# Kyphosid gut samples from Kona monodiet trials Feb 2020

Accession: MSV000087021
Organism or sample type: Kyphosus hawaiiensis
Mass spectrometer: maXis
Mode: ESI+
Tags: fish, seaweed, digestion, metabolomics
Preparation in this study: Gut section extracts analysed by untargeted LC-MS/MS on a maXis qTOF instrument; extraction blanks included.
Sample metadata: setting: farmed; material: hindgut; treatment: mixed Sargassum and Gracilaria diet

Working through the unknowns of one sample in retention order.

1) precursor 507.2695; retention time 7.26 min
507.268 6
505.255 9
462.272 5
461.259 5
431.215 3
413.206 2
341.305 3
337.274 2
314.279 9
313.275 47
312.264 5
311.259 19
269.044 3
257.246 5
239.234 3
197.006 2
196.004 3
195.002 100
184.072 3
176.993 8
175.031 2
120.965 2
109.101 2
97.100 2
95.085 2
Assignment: Probably LPG 16:0, C22H45O9P, as [M+Na]+.
Annotated peaks: 507.268 C22H45NaO9P+ precursor; 313.275 C19H37O3+; 311.259 C19H35O3+; 195.002 C3H9NaO6P+; 176.993 C3H7NaO5P+

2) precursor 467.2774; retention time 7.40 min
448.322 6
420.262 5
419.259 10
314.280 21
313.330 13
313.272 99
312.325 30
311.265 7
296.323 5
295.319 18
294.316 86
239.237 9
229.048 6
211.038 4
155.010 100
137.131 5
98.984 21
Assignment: Ion formula C22H44O8P+; adduct and structure open. This ion alone may not settle the call.

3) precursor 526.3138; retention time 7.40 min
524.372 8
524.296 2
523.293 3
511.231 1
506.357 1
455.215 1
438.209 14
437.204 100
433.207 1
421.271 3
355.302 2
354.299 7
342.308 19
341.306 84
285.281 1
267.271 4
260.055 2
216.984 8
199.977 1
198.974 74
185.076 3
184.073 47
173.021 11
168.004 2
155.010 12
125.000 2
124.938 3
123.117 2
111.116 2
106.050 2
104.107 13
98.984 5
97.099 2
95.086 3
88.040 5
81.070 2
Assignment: Ion formula C24H49NO9P+; adduct and structure open.

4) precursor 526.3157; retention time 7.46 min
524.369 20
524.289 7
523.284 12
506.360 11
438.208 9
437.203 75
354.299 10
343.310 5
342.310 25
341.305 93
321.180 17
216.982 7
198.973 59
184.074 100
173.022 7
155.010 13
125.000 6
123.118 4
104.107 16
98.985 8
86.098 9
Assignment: Tentatively the lipid LPS 18:0 (C24H48NO9P, [M+H]+). A better scan would help confirm this.
Annotated peaks: 354.299 C21H40NO3+; 341.305 C21H41O3+; 184.074 C5H15NO4P+; 173.022 C3H10O6P+; 155.010 C3H8O5P+; 125.000 C2H6O4P+; 104.107 C5H14NO+

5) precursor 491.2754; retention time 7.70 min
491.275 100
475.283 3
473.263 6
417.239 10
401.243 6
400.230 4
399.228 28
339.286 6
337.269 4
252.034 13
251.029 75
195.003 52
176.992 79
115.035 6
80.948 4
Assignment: Tentatively the lipid LPG O-16:1 (C22H45O8P, [M+Na]+).
Annotated peaks: 491.275 C22H45NaO8P+ precursor; 473.263 C22H43NaO7P+ loss of H2O; 401.243 C19H39NaO5P+ loss of C3H6O3; 339.286 C19H40NaO3+; 251.029 C6H13NaO7P+; 195.003 C3H9NaO6P+; 176.992 C3H7NaO5P+

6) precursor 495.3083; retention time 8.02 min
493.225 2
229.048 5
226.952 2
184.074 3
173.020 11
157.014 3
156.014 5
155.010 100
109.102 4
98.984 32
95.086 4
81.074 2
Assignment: Ion C24H48O8P+, likely [M+H]+ of C24H47O8P; structure open. Likely class: Glycerophospholipids.
Annotated peaks: 229.048 C6H14O7P+; 173.020 C3H10O6P+; 155.010 C3H8O5P+; 98.984 H4O4P+; 95.086 C7H11+

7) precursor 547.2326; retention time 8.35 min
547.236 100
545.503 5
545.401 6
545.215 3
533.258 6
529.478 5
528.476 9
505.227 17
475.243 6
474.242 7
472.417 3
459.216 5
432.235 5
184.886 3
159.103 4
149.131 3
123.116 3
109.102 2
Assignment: By mass alone: 123.116 C9H15+, 109.102 C8H13+.

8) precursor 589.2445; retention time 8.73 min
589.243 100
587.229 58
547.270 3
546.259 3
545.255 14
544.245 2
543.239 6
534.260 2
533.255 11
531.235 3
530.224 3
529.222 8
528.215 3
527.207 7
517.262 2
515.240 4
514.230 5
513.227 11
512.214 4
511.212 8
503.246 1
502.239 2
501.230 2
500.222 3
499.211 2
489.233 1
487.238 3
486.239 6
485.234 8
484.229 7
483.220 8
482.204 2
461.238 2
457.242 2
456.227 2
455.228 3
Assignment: Tentative composition C35H33N4O5+.
Possible structures for C35H32N4O5 [M+H]+ (probability): C=Cc1c(C)c2cc3nc(c4c5[nH]c(cc6nc(cc1[nH]2)C(C)=C6CC)c(C)c5C(=O)C4C(=O)OC)C(C=CC(=O)O)=C3C: 0.47; something else: 0.53
Annotated peaks: 589.243 C35H33N4O5+ precursor; 545.255 C34H33N4O3+ loss of CO2; 543.239 C34H31N4O3+ loss of CH2O2; 533.255 C33H33N4O3+ loss of C2O2; 529.222 C33H29N4O3+ loss of C2H4O2; 527.207 C33H27N4O3+ loss of C2H6O2; 513.227 C33H29N4O2+ loss of C2H4O3; 511.212 C33H27N4O2+ loss of C2H6O3; 501.230 C32H29N4O2+ loss of C3H4O3; 500.222 C34H30NO3+ loss of CH3N3O2; 487.238 C33H31N2O2+; 483.220 C34H29NO2+•
